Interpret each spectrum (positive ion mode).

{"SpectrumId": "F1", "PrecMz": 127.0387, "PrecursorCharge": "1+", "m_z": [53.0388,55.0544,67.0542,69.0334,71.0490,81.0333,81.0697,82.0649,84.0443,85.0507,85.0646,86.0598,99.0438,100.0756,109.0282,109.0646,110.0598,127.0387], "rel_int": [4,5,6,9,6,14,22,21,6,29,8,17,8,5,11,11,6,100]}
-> The ion is C6H7O3+. RT 0.3 min.

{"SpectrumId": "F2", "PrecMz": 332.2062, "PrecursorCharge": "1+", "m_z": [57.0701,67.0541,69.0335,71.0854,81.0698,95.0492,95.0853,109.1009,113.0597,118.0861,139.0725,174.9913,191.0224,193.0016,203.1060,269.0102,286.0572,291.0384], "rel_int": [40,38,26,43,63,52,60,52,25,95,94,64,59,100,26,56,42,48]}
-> Best ion formula, uncertain: C16H30NO6+. This scan alone may not settle the call. RT 0.3 min.
Peaks: 57.0701: C4H9+; 67.0541: C5H7+; 69.0335: C4H5O+; 71.0854: C5H11+; 81.0698: C6H9+; 95.0492: C6H7O+; 95.0853: C7H11+; 109.1009: C8H13+; 113.0597: C6H9O2+; 203.1060: C13H15O2+

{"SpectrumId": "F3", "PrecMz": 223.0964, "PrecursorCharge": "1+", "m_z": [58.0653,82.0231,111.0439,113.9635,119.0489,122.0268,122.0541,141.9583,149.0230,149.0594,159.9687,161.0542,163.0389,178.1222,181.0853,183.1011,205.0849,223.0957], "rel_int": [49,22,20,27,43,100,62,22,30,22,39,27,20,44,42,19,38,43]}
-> Likely formula C12H14O4 ([M+H]+, ion C12H15O4+). RT 0.4 min.

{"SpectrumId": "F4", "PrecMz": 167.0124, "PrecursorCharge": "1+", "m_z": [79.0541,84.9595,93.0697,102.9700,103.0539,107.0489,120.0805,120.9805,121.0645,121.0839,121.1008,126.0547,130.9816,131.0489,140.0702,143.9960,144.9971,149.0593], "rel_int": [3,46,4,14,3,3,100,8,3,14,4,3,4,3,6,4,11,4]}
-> Likely calcium adduct ion: CaC5H7N2O2+. This scan alone may not settle the call. RT 0.4 min.

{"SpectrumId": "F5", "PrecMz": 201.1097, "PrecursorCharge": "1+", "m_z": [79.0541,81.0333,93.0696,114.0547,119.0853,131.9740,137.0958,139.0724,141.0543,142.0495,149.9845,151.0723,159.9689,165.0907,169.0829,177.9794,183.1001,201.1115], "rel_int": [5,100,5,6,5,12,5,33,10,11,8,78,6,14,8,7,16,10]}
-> Likely formula C10H16O4 ([M+H]+, ion C10H17O4+). RT 0.5 min.

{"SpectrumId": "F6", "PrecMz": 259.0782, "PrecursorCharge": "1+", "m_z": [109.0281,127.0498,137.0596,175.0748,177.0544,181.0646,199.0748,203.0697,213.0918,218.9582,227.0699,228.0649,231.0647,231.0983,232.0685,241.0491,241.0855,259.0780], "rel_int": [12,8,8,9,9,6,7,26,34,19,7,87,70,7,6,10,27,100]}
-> Best ion formula, uncertain: C9H16NaO7+. Another ion of the same compound would help confirm this. RT 0.4 min.

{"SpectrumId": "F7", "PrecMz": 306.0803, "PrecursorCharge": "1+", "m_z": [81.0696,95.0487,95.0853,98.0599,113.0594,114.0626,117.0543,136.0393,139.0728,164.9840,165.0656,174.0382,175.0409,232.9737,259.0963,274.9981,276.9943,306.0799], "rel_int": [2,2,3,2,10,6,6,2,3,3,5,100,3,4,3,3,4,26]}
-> [M+Na]+ of C10H13N5O5; probably Guanosine, Nc1nc2c(ncn2C2OC(CO)C(O)C2O)c(=O)[nH]1 or a near isomer. Likely class: Purine nucleosides. RT 0.4 min.
Peaks: 113.0594: C6H9O2+; 117.0543: C5H9O3+; 165.0656: C8H9N2O2+; 174.0382: C5H5N5NaO+; 306.0799: C10H13N5NaO5+ (precursor)
Candidates for C10H13N5O5 [M+Na]+, with the chance of each: Guanosine, Nc1nc2c(ncn2C2OC(CO)C(O)C2O)c(=O)[nH]1, p=37%; something else, p=63%

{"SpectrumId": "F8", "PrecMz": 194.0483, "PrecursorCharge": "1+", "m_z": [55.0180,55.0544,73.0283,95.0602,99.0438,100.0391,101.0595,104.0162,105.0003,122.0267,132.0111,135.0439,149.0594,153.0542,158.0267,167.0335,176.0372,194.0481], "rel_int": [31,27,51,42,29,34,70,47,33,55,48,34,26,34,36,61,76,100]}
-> Best ion formula, uncertain: C6H12NO4S+. RT 0.3 min.
Peaks: 55.0180: C3H3O+; 55.0544: C4H7+; 73.0283: C3H5O2+; 99.0438: C5H7O2+; 100.0391: C4H6NO2+; 101.0595: C5H9O2+; 104.0162: C3H6NOS+; 105.0003: C3H5O2S+; 122.0267: C3H8NO2S+; 132.0111: C4H6NO2S+; 158.0267: C6H8NO2S+; 176.0372: C6H10NO3S+; 194.0481: C6H12NO4S+ (precursor)

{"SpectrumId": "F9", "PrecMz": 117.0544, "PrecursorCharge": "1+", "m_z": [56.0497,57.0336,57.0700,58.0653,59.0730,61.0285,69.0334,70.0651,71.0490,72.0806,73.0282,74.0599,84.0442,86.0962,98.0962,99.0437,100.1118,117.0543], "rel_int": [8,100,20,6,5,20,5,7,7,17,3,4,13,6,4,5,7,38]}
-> Likely formula C5H8O3 ([M+H]+, ion C5H9O3+). RT 0.4 min.
Peaks: 57.0336: C3H5O+; 61.0285: C2H5O2+; 69.0334: C4H5O+; 71.0490: C4H7O+; 99.0437: C5H7O2+; 117.0543: C5H9O3+ (precursor)

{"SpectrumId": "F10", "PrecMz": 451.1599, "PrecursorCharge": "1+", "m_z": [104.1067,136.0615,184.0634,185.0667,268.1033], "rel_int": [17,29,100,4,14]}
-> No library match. No formula scored well. Low-mass fragments fit 136.0615 C5H6N5+, 104.1067 C5H14NO+. Often a marker: 136.0615 (protonated adenine), 104.1067 (choline); isomers are possible. RT 0.3 min.

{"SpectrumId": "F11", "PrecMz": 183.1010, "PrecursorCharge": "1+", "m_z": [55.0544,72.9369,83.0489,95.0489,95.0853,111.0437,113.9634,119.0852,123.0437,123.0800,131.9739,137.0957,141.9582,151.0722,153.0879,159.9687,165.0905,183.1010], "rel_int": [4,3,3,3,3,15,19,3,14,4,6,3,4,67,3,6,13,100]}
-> The ion is C10H15O3+. This scan alone may not settle the call. RT 0.4 min.

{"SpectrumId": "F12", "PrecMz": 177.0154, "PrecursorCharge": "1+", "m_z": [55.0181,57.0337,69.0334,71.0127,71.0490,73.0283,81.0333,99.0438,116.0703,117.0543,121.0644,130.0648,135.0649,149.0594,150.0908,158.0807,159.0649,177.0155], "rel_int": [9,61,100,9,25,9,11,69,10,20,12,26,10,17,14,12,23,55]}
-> The ion is C7H6NaO4+. Another ion of the same compound would help confirm this. RT 0.4 min.

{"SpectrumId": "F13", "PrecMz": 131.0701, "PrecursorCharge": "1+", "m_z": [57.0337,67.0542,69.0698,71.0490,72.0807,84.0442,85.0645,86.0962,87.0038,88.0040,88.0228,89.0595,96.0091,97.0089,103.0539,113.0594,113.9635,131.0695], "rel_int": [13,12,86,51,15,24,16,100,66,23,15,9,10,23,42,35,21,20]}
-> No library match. No formula scored well. Mass differences fit H2O to 113.0594, CH2O2 to 85.0645, C2H4O2 to 71.0490, CH2O2 + H2O to 67.0542. Low-mass fragments fit 113.0594 C6H9O2+, 89.0595 C4H9O2+, 85.0645 C5H9O+, 84.0442 C4H6NO+, 71.0490 C4H7O+, 69.0698 C5H9+, 67.0542 C5H7+, 57.0337 C3H5O+. Often a marker: 84.0442 (glutamate or glutamine fragment); isomers are possible. RT 0.5 min.

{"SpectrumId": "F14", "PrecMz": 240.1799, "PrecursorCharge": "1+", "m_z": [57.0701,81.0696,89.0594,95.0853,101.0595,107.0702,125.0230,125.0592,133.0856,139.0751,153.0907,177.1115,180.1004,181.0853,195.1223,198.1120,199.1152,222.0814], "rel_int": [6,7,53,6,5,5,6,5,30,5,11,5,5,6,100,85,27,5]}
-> Likely formula C10H22O5 ([M+NH4]+, ion C10H26NO5+). RT 0.5 min.
Peaks: 57.0701: C4H9+; 81.0696: C6H9+; 89.0594: C4H9O2+; 95.0853: C7H11+; 101.0595: C5H9O2+; 107.0702: C4H11O3+; 125.0592: C7H9O2+; 177.1115: C8H17O4+; 195.1223: C8H19O5+
Candidates for C10H22O5 [M+NH4]+, with the chance of each: 3,6,9,12-Tetraoxatetradecan-1-ol, CCOCCOCCOCCOCCO, p=20%; something else, p=80%

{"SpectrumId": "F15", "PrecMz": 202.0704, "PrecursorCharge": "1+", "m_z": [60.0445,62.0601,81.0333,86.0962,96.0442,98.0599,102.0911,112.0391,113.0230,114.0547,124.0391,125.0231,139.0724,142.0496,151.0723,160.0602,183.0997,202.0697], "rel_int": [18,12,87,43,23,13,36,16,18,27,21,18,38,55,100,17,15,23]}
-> Best ion formula, uncertain: C8H12NO5+. RT 0.4 min.
Peaks: 60.0445: C2H6NO+; 62.0601: C2H8NO+; 81.0333: C5H5O+; 86.0962: C5H12N+; 96.0442: C5H6NO+; 98.0599: C5H8NO+; 102.0911: C5H12NO+; 112.0391: C5H6NO2+; 113.0230: C5H5O3+; 114.0547: C5H8NO2+; 124.0391: C6H6NO2+; 125.0231: C6H5O3+; 142.0496: C6H8NO3+; 160.0602: C6H10NO4+; 202.0697: C8H12NO5+ (precursor)
Candidates for C8H13NO6 [M+H-H2O]+, with the chance of each: CC(=O)NC1C(=O)OC(CO)C(O)C1O, p=18%; something else, p=82%

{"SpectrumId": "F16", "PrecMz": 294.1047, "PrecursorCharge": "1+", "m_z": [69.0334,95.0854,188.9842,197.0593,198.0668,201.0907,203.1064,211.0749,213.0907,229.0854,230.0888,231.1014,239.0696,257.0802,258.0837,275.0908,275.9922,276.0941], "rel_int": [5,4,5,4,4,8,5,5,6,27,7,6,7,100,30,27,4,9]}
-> Best ion formula, uncertain: C15H17O6+. What was isolated is the M+1 isotope of that ion. RT 0.3 min.

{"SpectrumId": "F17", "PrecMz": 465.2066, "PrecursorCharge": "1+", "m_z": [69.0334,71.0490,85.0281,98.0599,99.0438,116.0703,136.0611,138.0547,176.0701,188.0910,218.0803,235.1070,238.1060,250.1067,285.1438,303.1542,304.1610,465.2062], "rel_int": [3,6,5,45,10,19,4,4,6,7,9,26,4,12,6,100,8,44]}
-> [M+H]+ of C19H32N2O11; a weak lead is COC1=C(NC(CCC(N)=O)COC2OC(CO)C(O)C(O)C2O)CC(O)(CO)CC1=O or something close to it. RT 0.3 min.
Peaks: 71.0490: C4H7O+; 85.0281: C4H5O2+; 98.0599: C5H8NO+; 99.0438: C5H7O2+; 116.0703: C5H10NO2+; 176.0701: C10H10NO2+; 188.0910: C8H14NO4+; 218.0803: C12H12NO3+; 235.1070: C12H15N2O3+; 238.1060: C12H16NO4+; 250.1067: C13H16NO4+; 285.1438: C13H21N2O5+; 303.1542: C13H23N2O6+; 465.2062: C19H33N2O11+ (precursor)
Candidates for C19H32N2O11 [M+H]+, with the chance of each: COC1=C(NC(CCC(N)=O)COC2OC(CO)C(O)C(O)C2O)CC(O)(CO)CC1=O, p=26%; COC1=C(NC(CCC(N)=O)COC2C(CO)OC(O)C(O)C2O)CC(O)(CO)CC1=O, p=13%; something else, p=61%

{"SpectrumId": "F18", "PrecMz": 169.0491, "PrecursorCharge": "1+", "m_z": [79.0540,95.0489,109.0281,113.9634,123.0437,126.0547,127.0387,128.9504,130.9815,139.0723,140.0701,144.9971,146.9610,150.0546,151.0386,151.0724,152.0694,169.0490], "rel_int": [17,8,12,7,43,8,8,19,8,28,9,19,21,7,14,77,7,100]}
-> Likely formula C8H8O4 ([M+H]+, ion C8H9O4+). RT 0.4 min.

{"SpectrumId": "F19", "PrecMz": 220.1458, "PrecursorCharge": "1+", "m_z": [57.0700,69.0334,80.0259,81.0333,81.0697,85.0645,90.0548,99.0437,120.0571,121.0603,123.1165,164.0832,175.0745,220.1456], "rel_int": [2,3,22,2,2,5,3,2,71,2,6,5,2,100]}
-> Likely formula C11H22ClNO ([M+H]+, ion C11H23ClNO+). RT 0.5 min.
Peaks: 69.0334: C4H5O+; 80.0259: C2H7ClN+; 85.0645: C5H9O+; 120.0571: C5H11ClN+; 123.1165: C9H15+; 164.0832: C7H15ClNO+; 220.1456: C11H23ClNO+ (precursor)
Candidates for C11H22ClNO [M+H]+, with the chance of each: CC1(C)CC(O)CC(C)(C)N1CCCl (in silico), p=18%; something else, p=82%

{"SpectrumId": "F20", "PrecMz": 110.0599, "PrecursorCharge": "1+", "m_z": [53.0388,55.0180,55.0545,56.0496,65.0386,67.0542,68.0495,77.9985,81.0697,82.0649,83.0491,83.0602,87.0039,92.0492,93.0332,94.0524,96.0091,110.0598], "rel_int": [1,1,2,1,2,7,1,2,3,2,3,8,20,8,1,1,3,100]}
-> The ion is C6H8NO+. RT 0.3 min.

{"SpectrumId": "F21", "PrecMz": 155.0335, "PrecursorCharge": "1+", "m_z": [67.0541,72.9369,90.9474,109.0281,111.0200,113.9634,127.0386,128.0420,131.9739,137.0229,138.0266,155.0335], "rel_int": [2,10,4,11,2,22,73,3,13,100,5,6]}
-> Likely formula C7H6O4 ([M+H]+, ion C7H7O4+). RT 0.4 min.
Peaks: 109.0281: C6H5O2+; 127.0386: C6H7O3+; 137.0229: C7H5O3+; 155.0335: C7H7O4+ (precursor)

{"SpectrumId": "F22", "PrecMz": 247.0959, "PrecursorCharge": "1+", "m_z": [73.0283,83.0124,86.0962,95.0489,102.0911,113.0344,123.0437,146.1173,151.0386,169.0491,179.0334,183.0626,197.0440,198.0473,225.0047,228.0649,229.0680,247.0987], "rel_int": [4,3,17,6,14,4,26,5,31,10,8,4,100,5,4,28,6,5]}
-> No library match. No formula scored well. Low-mass fragments fit 169.0491 C8H9O4+, 123.0437 C7H7O2+, 102.0911 C5H12NO+, 95.0489 C6H7O+, 86.0962 C5H12N+. Often a marker: 86.0962 (leucine or isoleucine immonium); isomers are possible. RT 0.4 min.

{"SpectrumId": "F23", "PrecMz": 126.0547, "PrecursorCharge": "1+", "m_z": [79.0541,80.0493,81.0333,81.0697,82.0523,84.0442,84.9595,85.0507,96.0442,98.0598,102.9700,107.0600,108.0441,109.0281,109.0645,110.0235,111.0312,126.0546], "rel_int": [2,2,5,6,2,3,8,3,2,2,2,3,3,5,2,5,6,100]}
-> The ion is C6H8NO2+. RT 0.5 min.
Peaks: 80.0493: C5H6N+; 81.0333: C5H5O+; 84.0442: C4H6NO+; 96.0442: C5H6NO+; 98.0598: C5H8NO+; 108.0441: C6H6NO+; 109.0281: C6H5O2+; 110.0235: C5H4NO2+; 111.0312: C5H5NO2+•; 126.0546: C6H8NO2+ (precursor)

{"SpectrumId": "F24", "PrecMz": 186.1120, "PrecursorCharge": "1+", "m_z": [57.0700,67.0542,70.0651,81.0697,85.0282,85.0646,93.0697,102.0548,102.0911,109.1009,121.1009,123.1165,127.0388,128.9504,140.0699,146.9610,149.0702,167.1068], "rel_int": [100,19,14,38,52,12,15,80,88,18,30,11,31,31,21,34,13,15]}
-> Likely formula C9H15NO3 ([M+H]+, ion C9H16NO3+). RT 0.4 min.
Peaks: 57.0700: C4H9+; 67.0542: C5H7+; 70.0651: C4H8N+; 81.0697: C6H9+; 85.0282: C4H5O2+; 85.0646: C5H9O+; 93.0697: C7H9+; 102.0548: C4H8NO2+; 102.0911: C5H12NO+; 109.1009: C8H13+; 127.0388: C6H7O3+; 140.0699: C7H10NO2+
Candidates for C9H15NO3 [M+H]+, with the chance of each: CC(=O)CC(=O)NC(=O)CC(C)C (in silico), p=7%; 2-methyl-N-(3-oxobutanoyl)butanamide, CCC(C)C(=O)NC(=O)CC(C)=O, p=6%; N-(3-oxobutanoyl)pentanamide, CCCCC(=O)NC(=O)CC(C)=O, p=4%; something else, p=83%

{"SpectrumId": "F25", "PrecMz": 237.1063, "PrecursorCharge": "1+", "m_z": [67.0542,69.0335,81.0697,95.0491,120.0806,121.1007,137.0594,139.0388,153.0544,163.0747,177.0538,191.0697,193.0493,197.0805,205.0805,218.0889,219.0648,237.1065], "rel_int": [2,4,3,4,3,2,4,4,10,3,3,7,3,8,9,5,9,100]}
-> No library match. No formula scored well. Mass differences fit CH4O to 205.0805. Low-mass fragments fit 120.0806 C8H10N+, 95.0491 C6H7O+, 81.0697 C6H9+, 69.0335 C4H5O+, 67.0542 C5H7+. Often a marker: 120.0806 (phenylalanine immonium); isomers are possible. RT 0.5 min.

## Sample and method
Organism or sample type: Alternaria
Instrument: Q Exactive
Study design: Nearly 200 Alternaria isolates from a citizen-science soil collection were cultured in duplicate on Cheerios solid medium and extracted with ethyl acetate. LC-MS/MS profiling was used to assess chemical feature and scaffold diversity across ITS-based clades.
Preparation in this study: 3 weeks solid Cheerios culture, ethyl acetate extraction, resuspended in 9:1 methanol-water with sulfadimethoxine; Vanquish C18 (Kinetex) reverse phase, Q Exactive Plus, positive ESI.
Material: fungal culture extract
Method: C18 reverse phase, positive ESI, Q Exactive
Time: 3 weeks
Extract: ethyl acetate
Title: Chemical and Genetic Fungal Diversity
Repository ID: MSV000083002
